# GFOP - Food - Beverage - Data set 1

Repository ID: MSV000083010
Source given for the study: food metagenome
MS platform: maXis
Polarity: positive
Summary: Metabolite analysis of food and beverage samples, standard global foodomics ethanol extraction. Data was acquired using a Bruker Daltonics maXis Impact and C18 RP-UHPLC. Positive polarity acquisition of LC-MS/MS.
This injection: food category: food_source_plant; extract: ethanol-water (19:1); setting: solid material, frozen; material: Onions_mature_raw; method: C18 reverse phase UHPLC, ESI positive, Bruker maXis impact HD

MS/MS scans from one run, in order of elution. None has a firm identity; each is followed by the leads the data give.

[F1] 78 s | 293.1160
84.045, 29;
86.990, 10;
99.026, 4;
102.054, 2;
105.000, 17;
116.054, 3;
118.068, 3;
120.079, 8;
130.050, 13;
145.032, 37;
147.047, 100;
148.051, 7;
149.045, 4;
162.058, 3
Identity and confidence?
Likely CCCSCC(NC(=O)CCC(N)C(=O)O)C(=O)O (C11H20N2O5S, [M+H]+). Class: Carboxylic acids and derivatives. Estimated probability 0.73.
Chance of each structure for C11H20N2O5S [M+H]+: CCCSCC(NC(=O)CCC(N)C(=O)O)C(=O)O (0.73); not listed (0.27)
Peak formulas, by exact mass: 149.045 = C5H9O5+; 147.047 = C6H11O2S+; 145.032 = C6H9O2S+; 130.050 = C5H8NO3+; 105.000 = C3H5O2S+; 86.990 = C3H3OS+; 84.045 = C4H6NO+

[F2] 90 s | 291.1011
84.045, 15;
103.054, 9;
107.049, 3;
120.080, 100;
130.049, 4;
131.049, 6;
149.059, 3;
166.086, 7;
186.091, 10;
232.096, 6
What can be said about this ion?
Low-mass fragments fit 120.080 C8H10N+, 103.054 C8H7+, 84.045 C4H6NO+. Often a marker: 120.080 (phenylalanine immonium); isomers are possible. Formula: undetermined. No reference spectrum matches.

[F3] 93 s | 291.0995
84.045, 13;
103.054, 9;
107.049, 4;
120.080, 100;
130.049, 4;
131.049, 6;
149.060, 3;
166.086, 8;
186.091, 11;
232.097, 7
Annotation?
Low-mass fragments fit 120.080 C8H10N+, 103.054 C8H7+, 84.045 C4H6NO+. Often a marker: 120.080 (phenylalanine immonium); isomers are possible. Formula: undetermined. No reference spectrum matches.

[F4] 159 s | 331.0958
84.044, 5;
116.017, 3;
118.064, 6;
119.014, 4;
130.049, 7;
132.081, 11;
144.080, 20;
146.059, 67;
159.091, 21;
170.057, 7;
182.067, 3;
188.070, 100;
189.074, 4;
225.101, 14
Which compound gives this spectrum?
Low-mass fragments fit 159.091 C10H11N2+, 132.081 C9H10N+, 118.064 C8H8N+, 84.044 C4H6NO+. Often a marker: 159.091 (tryptophan immonium); isomers are possible. Ranked ion formulas (unconfirmed): C13H19N2O6S+, score 0.16. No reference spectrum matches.

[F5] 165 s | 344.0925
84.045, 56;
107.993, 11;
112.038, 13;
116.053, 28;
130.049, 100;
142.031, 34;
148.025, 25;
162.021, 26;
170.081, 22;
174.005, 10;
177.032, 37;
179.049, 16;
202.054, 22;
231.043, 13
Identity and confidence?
Low-mass fragments fit 130.049 C5H8NO3+, 112.038 C5H6NO2+, 84.045 C4H6NO+. Often a marker: 84.045 (glutamate or glutamine fragment); isomers are possible. Formula: undetermined. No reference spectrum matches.

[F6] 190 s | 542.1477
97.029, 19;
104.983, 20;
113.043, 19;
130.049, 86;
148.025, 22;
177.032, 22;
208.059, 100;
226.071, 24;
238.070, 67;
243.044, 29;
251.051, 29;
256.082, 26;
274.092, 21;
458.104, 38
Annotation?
Low-mass fragments fit 97.029 C5H5O2+. Formula: undetermined. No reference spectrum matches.

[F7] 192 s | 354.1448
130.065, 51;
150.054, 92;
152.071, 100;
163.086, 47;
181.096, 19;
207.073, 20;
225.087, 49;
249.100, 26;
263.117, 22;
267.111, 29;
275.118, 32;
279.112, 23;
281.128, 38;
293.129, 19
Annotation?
Likely formula C19H19N3O4 ([M+H]+, ion C19H20N3O4+). Estimated probability 0.85.
Chance of each structure for C19H19N3O4 [M+H]+: Cc1ncc(CO)c(C2NC(C(=O)O)Cc3c2[nH]c2ccccc32)c1O (0.46); Cc1ncc(CO)c(C=NC(Cc2c[nH]c3ccccc23)C(=O)O)c1O (0.09); O=C(O)C1=CC(=CC=NC(Cc2c[nH]c3ccccc23)C(=O)O)CCN1 (0.03); not listed (0.42)
Peak formulas, by exact mass: 293.129 = C18H17N2O2+; 281.128 = C17H17N2O2+; 279.112 = C17H15N2O2+; 275.118 = C18H15N2O+; 267.111 = C16H15N2O2+; 263.117 = C17H15N2O+; 249.100 = C13H15NO4+•; 225.087 = C10H13N2O4+; 181.096 = C9H13N2O2+; 163.086 = C9H11N2O+; 152.071 = C8H10NO2+; 150.054 = C8H8NO2+; 130.065 = C9H8N+

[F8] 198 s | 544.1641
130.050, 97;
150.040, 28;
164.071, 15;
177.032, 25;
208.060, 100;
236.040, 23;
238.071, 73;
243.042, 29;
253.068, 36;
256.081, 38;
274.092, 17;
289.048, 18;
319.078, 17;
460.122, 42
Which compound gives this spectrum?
Ranked ion formulas (unconfirmed): C21H31NNaO14+, score 0.61; C27H30NO9S+, score 0.33. The first would be C21H31NO14 as [M+Na]+. If C21H31NNaO14+: assigned ions: 319.078 C14H16NaO7+, 274.092 C11H16NO7+, 256.081 C11H14NO6+, 253.068 C10H14NaO6+, 238.071 C11H12NO5+, 236.040 C7H10NO8+, 208.060 C10H10NO4+, 164.071 C9H10NO2+, 150.040 C4H8NO5+, 130.050 C5H8NO3+. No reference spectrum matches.

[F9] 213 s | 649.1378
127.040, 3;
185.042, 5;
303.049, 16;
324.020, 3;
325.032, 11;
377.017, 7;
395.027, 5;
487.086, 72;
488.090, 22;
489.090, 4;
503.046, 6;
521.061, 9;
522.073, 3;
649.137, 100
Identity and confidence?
Tentatively q-Gal-glu, O=c1c(OC2OC(CO)C(O)C(O)C2O)c(-c2ccc(O)c(O)c2)oc2cc(OC3OC(CO)C(O)C(O)C3O)cc(O)c12 or a related isomer (C27H30O17, [M+Na]+). Estimated probability 0.52.
Chance of each structure for C27H30O17 [M+Na]+: q-Gal-glu, O=c1c(OC2OC(CO)C(O)C(O)C2O)c(-c2ccc(O)c(O)c2)oc2cc(OC3OC(CO)C(O)C(O)C3O)cc(O)c12 (0.10); not listed (0.90)
Peak formulas, by exact mass: 649.137 = C27H30NaO17+ (precursor); 325.032 = C15H10NaO7+; 303.049 = C15H11O7+; 185.042 = C6H10NaO5+

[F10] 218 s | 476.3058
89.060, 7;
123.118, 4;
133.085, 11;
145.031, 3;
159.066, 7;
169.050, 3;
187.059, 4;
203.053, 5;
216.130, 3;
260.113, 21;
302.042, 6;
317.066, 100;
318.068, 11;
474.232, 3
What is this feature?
Composition C20H46NO11+; not identified further. Some main peaks are unassigned, so the spectrum may be mixed.

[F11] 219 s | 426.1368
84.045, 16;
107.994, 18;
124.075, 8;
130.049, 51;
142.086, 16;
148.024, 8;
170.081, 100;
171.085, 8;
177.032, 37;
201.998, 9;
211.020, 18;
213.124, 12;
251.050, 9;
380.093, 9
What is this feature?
Low-mass fragments fit 130.049 C5H8NO3+, 84.045 C4H6NO+. Often a marker: 84.045 (glutamate or glutamine fragment); isomers are possible. Formula: undetermined. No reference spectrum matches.

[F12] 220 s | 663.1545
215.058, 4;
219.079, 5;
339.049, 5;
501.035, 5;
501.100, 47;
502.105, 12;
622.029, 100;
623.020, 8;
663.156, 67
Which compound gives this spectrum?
Composition C28H32NaO17+; not identified further.

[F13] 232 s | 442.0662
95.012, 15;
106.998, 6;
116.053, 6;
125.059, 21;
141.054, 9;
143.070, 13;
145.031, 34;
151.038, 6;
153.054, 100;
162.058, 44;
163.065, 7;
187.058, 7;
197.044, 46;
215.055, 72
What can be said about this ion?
Low-mass fragments fit 143.070 C7H11O3+, 95.012 C5H3O2+. Formula: undetermined. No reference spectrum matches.

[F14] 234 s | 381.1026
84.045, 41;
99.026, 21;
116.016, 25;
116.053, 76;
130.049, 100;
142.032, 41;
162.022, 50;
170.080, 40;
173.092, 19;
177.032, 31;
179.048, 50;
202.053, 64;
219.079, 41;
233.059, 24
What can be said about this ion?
Low-mass fragments fit 130.049 C5H8NO3+, 84.045 C4H6NO+. Often a marker: 84.045 (glutamate or glutamine fragment); isomers are possible. Formula: undetermined. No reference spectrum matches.

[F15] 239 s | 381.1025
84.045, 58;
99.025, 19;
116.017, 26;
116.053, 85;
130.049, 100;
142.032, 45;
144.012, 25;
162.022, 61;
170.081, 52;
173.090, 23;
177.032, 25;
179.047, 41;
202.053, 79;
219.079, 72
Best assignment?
Low-mass fragments fit 130.049 C5H8NO3+, 84.045 C4H6NO+. Often a marker: 84.045 (glutamate or glutamine fragment); isomers are possible. Formula: undetermined. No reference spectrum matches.

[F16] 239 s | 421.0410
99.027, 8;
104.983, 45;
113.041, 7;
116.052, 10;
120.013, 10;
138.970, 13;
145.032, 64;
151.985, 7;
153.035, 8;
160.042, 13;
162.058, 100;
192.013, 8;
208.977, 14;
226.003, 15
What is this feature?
Formula: undetermined. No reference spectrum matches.

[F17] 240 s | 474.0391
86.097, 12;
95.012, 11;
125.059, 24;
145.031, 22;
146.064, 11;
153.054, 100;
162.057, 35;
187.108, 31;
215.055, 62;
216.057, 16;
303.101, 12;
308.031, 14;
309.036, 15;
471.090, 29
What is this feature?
Low-mass fragments fit 95.012 C5H3O2+, 86.097 C5H12N+. Formula: undetermined. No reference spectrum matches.

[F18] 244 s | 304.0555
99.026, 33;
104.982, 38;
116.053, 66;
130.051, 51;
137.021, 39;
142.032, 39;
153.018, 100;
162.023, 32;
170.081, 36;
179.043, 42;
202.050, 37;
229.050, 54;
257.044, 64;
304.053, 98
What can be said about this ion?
Formula: undetermined. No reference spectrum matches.

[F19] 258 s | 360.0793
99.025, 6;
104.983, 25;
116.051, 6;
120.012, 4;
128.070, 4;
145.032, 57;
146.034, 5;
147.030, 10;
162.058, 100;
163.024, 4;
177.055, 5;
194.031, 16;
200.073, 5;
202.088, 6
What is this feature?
Formula: undetermined. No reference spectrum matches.

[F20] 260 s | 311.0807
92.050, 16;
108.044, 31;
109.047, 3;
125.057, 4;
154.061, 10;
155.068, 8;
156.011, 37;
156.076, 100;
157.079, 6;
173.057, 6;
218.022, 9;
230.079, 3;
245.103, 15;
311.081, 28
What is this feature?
Likely Sulfadimethoxine, COc1cc(NS(=O)(=O)c2ccc(N)cc2)nc(OC)n1 (C12H14N4O4S, [M+H]+). Estimated probability 0.79.
Chance of each structure for C12H14N4O4S [M+H]+: Sulfadimethoxine, COc1cc(NS(=O)(=O)c2ccc(N)cc2)nc(OC)n1 (0.79); sulphamoprine, COc1cc(OC)nc(NS(=O)(=O)c2ccc(N)cc2)n1 (0.09); Sulfadoxine, COc1ncnc(NS(=O)(=O)c2ccc(N)cc2)c1OC (0.05); not listed (0.07)
Peak formulas, by exact mass: 311.081 = C12H15N4O4S+ (precursor); 245.103 = C12H13N4O2+; 218.022 = C6H8N3O4S+; 156.076 = C6H10N3O2+; 156.011 = C6H6NO2S+; 154.061 = C6H8N3O2+; 108.044 = C6H6NO+; 92.050 = C6H6N+

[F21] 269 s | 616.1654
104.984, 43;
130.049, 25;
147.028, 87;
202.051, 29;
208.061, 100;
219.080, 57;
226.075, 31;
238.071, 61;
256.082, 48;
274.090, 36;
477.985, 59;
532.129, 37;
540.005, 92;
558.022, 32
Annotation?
Low-mass fragments fit 130.049 C5H8NO3+. Formula: undetermined. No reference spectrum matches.

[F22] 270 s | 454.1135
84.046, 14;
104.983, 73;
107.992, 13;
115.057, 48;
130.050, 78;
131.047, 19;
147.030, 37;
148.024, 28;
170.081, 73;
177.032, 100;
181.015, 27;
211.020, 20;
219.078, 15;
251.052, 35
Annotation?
Low-mass fragments fit 130.050 C5H8NO3+. Ranked ion formulas (unconfirmed): C18H25NNaO9S+, score 0.12. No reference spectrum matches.

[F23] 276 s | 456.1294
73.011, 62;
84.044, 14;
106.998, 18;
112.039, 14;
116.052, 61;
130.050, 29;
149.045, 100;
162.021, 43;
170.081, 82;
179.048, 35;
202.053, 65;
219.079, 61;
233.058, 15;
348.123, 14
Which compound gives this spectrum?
Best ion formula, uncertain: C16H30N3O6S3+. Class: Carboxylic acids and derivatives. Estimated probability 0.69.
Peak formulas, by exact mass: 202.053 = C8H12NO3S+; 170.081 = C8H12NO3+; 162.021 = C5H8NO3S+; 130.050 = C5H8NO3+; 116.052 = C5H10NS+; 112.039 = C5H6NO2+; 84.044 = C4H6NO+; 73.011 = C3H5S+

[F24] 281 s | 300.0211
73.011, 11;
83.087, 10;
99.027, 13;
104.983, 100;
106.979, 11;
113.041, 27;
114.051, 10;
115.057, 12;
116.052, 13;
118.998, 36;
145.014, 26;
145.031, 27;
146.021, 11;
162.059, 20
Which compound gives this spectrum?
Formula: undetermined. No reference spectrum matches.

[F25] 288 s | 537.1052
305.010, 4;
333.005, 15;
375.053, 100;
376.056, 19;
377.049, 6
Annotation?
Neutral losses: C6H10O5 to 375.053. Ranked ion formulas (unconfirmed): C24H25O12S+, score 0.60. The first would be C24H24O12S as [M+H]+. If C24H25O12S+: main product ions: 333.005 C15H9O7S+, 305.010 C14H9O6S+. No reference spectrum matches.

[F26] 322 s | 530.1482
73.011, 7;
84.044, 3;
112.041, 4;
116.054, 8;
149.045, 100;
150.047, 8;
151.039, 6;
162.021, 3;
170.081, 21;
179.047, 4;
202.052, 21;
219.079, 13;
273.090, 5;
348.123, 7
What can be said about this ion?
Reads as siloxane background ion. Estimated probability 0.95.

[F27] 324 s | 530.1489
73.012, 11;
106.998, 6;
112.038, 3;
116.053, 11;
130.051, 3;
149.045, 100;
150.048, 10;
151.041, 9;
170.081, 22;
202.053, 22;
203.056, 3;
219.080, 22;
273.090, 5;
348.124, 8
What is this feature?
Reads as siloxane background ion. Estimated probability 0.95.

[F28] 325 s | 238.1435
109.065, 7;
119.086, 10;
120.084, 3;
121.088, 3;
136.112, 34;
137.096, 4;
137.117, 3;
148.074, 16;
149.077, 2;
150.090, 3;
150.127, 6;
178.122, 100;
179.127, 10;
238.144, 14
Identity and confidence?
Likely formula C13H19NO3 ([M+H]+, ion C13H20NO3+). Estimated probability 0.85.
Peak formulas, by exact mass: 238.144 = C13H20NO3+ (precursor); 178.122 = C11H16NO+; 150.127 = C10H16N+; 137.096 = C9H13O+; 136.112 = C9H14N+; 119.086 = C9H11+; 109.065 = C7H9O+

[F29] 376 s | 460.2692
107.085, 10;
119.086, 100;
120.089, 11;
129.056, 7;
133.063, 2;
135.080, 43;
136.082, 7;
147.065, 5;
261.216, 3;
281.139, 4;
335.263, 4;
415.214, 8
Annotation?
Low-mass fragments fit 119.086 C9H11+, 107.085 C8H11+. Formula: undetermined. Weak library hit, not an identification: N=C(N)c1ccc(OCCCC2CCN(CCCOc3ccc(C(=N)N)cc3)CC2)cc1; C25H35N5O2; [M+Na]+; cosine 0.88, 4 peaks.
